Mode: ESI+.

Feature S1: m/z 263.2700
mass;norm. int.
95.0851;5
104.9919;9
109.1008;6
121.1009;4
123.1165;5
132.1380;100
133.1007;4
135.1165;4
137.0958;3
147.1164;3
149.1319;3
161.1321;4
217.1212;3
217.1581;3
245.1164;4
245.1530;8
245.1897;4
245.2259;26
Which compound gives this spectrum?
The ion at 132.1380 would be the monomer if this is a proton-bound dimer. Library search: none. No formula scored well. By mass alone: 132.1380 C7H18NO+. Elutes at 9.6 min.

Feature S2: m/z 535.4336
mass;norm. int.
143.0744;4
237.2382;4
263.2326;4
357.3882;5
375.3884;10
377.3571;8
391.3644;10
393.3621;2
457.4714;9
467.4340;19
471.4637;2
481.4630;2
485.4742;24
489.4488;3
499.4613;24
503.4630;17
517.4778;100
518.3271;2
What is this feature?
Ion formula probably C33H59O5+. A better scan would help confirm this. Much of the strong signal is not assigned to this ion. Elutes at 9.6 min.

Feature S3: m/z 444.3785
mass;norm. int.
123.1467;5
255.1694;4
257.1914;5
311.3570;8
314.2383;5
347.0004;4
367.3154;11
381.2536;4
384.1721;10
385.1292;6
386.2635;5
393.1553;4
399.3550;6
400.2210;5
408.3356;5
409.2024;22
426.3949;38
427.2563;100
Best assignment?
Ion formula probably C24H50N3O4+. A better scan would help confirm this. Much of the strong signal is not assigned to this ion. Elutes at 9.9 min.

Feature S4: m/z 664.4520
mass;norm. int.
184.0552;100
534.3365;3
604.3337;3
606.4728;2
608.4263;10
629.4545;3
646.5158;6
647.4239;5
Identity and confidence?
Ion formula probably C34H67NO9P+. A better scan would help confirm this. Much of the strong signal is not assigned to this ion. Elutes at 9.4 min.

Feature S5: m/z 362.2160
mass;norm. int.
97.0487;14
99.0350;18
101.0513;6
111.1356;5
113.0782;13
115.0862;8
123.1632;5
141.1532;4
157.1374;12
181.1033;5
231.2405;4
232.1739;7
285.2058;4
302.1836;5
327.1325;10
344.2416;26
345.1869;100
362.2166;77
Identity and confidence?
The ion is C17H32NO7+. A better scan would help confirm this. Elutes at 9.5 min.

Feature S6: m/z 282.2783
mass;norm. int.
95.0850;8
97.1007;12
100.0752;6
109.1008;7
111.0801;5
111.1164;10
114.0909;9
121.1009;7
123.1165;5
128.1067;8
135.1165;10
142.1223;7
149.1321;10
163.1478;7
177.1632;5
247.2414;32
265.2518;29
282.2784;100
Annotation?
A weak lead: FA 18:1 amide, C18H35NO, [M+H]+. Elutes at 9.7 min.
Annotated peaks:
  95.0850 C7H11+
  97.1007 C7H13+
  100.0752 C5H10NO+
  109.1008 C8H13+
  111.0801 C7H11O+
  111.1164 C8H15+
  114.0909 C6H12NO+
  121.1009 C9H13+
  123.1165 C9H15+
  128.1067 C7H14NO+
  135.1165 C10H15+
  142.1223 C8H16NO+
  149.1321 C11H17+
  247.2414 C18H31+
  265.2518 C18H33O+
  282.2784 C18H36NO+ precursor

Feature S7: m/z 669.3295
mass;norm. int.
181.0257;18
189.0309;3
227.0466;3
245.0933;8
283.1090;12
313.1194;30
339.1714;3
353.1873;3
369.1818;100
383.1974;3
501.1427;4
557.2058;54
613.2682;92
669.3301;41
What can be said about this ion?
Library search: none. Tentative formulas, best first: C34H55O9P2+, score 0.16. Precursor loses C4H8 to 613.2682. Elutes at 8.9 min.

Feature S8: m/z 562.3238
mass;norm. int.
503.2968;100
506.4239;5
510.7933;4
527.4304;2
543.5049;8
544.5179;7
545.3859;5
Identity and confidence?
The ion is C26H54KNO7P+. A better scan would help confirm this. Much of the strong signal is not assigned to this ion. Elutes at 9.2 min.

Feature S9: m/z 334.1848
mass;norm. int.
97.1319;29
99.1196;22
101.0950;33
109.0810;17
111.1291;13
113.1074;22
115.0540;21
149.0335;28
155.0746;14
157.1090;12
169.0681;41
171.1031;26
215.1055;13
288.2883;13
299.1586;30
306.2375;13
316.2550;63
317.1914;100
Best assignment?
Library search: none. No formula scored well. By mass alone: 115.0540 C9H7+, 113.1074 C6H13N2+. Elutes at 9.7 min.

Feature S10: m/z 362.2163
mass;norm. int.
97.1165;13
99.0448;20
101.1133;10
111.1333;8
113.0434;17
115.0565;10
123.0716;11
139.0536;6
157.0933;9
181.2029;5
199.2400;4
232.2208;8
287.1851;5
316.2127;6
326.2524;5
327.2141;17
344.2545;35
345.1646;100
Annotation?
The ion is C17H32NO7+. A better scan would help confirm this. Elutes at 10.1 min.

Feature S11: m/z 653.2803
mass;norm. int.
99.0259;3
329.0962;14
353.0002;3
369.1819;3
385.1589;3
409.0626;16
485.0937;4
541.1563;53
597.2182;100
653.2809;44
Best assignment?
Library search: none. Tentative formulas, best first: C36H42N2NaO8+, score 0.24. Precursor loses C4H8 to 597.2182. Elutes at 9.8 min.

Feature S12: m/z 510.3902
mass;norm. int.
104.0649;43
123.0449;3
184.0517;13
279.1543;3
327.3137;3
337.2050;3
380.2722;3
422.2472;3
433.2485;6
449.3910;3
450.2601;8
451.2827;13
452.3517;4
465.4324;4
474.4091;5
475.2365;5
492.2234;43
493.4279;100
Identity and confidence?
Ion formula probably C26H57NO6P+. Elutes at 10.1 min.

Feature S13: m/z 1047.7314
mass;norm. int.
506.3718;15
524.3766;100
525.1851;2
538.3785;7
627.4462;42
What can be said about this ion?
The ion is C52H109N2O14P2+. A better scan would help confirm this. Much of the strong signal is not assigned to this ion. Elutes at 9.2 min.

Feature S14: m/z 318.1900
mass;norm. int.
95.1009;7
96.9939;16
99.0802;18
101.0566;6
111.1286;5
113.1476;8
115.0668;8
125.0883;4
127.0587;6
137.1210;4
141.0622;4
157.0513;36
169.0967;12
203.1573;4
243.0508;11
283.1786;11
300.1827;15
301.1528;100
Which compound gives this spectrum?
The ion is C15H28NO6+. A better scan would help confirm this. Elutes at 9.5 min.

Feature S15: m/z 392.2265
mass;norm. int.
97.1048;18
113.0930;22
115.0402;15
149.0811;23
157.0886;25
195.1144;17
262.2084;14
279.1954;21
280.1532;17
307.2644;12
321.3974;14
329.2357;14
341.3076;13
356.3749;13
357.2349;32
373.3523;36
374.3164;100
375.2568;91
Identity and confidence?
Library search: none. No formula scored well. Elutes at 9.6 min.

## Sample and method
Source: Homo sapiens
Acquired on: LTQ Velos ETD
Material: blood plasma
Method: LC-MS/MS lipidomics, positive mode
Project: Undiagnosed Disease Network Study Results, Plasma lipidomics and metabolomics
